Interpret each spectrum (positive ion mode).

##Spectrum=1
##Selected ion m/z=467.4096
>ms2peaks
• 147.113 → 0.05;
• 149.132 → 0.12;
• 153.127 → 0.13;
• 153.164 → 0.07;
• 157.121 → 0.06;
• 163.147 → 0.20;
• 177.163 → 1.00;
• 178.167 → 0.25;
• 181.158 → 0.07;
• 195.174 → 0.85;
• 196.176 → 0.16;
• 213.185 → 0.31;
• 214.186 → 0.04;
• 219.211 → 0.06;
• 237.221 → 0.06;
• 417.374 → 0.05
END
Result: [M+H]+ of C29H54O4; a weak lead is 3-[(Z)-hexadec-9-enoyl]oxytridecanoic acid, CCCCCCC=CCCCCCCCC(=O)OC(CCCCCCCCCC)CC(=O)O or something close to it. Likely class: Fatty Acyls. tR 7.0 min.
Ranked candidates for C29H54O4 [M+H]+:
- 28% 3-[(Z)-hexadec-9-enoyl]oxytridecanoic acid, CCCCCCC=CCCCCCCCC(=O)OC(CCCCCCCCCC)CC(=O)O
- 21% 3-tridec-12-enoyloxyhexadecanoic acid, C=CCCCCCCCCCCC(=O)OC(CCCCCCCCCCCCC)CC(=O)O
- 51% not listed
Peaks:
- 237.221 = C16H29O+
- 213.185 = C13H25O2+
- 195.174 = C13H23O+
- 181.158 = C12H21O+
- 177.163 = C13H21+
- 163.147 = C12H19+
- 157.121 = C9H17O2+
- 153.164 = C11H21+
- 153.127 = C10H17O+
- 149.132 = C11H17+

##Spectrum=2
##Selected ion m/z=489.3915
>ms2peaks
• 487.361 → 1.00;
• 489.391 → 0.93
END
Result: Ion formula C29H54NaO4+; adduct and structure open. Another ion of the same compound would help confirm this. tR 7.0 min.

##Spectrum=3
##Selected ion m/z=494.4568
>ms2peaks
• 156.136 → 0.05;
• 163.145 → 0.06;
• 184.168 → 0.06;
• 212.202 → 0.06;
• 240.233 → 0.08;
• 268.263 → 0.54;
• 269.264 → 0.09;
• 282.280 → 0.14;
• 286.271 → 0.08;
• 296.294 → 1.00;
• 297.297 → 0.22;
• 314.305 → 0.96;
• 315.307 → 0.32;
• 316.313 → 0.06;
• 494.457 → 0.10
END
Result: Tentative composition C31H60NO3+. tR 6.7 min.
Peaks:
- 494.457 = C31H60NO3+ (precursor)
- 314.305 = C19H40NO2+
- 296.294 = C19H38NO+
- 268.263 = C17H34NO+
- 184.168 = C11H22NO+

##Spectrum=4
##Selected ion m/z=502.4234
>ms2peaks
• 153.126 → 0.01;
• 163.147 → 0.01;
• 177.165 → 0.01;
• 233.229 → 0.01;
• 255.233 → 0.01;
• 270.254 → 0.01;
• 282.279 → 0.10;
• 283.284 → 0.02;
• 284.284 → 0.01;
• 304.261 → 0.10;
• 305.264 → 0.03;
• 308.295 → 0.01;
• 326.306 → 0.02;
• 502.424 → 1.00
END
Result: Tentative composition C30H57NNaO3+. Another ion of the same compound would help confirm this. tR 7.0 min.
Peaks:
- 502.424 = C30H57NNaO3+ (precursor)
- 308.295 = C20H38NO+
- 304.261 = C18H35NNaO+
- 282.279 = C18H36NO+
- 163.147 = C12H19+
- 153.126 = C10H17O+

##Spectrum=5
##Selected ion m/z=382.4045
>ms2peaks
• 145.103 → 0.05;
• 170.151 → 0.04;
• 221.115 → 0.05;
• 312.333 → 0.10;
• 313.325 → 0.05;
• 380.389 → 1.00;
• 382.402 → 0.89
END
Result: Tentative composition C25H52NO+. This scan alone may not settle the call. tR 6.8 min.

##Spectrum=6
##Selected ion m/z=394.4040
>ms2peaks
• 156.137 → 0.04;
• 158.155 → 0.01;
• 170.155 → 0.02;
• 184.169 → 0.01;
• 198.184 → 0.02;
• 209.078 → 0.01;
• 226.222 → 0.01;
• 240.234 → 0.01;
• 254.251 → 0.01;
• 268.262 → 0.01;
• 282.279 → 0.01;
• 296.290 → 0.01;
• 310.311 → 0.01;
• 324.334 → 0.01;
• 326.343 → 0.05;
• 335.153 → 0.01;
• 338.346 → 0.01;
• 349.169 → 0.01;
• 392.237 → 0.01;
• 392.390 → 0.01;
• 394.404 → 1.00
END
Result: Tentative composition C26H52NO+. This scan alone may not settle the call. tR 7.0 min.

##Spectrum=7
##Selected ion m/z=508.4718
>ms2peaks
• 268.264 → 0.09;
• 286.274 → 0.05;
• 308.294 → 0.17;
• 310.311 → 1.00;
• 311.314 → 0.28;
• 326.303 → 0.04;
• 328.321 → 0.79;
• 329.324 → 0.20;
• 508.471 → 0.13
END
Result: Tentative composition C32H62NO3+. This scan alone may not settle the call. tR 6.8 min.

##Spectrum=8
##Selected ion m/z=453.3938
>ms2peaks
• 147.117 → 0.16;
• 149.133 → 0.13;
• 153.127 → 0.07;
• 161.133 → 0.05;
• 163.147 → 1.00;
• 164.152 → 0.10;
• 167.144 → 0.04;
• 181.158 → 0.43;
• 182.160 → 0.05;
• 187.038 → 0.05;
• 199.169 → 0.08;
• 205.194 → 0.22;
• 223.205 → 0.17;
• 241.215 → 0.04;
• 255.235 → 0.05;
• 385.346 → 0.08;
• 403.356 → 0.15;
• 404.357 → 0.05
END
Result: C28H53O4+; most likely C28H52O4 as [M+H]+. No structure assigned. Likely class: Fatty Acyls. tR 6.7 min.
Ranked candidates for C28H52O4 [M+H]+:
- 9% C=CCCCCCCCCCC(=O)OC(CCCCCCCCCCCCC)CC(=O)O (in silico)
- 4% C=CCCCCCCCCCC(=O)OC(CCCCCCCCCCCCCC)C(=O)O (in silico)
- 87% not listed
Peaks:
- 403.356 = C27H47O2+ loss of CH6O2
- 385.346 = C27H45O+ loss of CH8O3
- 241.215 = C15H29O2+
- 223.205 = C15H27O+
- 205.194 = C15H25+
- 199.169 = C12H23O2+
- 181.158 = C12H21O+
- 163.147 = C12H19+
- 153.127 = C10H17O+
- 149.133 = C11H17+

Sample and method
Instrument: maXis
Run type: standard
Method: LC-MS/MS, maXis Q-ToF, positive mode
Material: synthetic acyl ester mixture with fatty acid C12:1
Title: Synthetic mixtures of acyl esters
Keywords: acyl esters, lipid
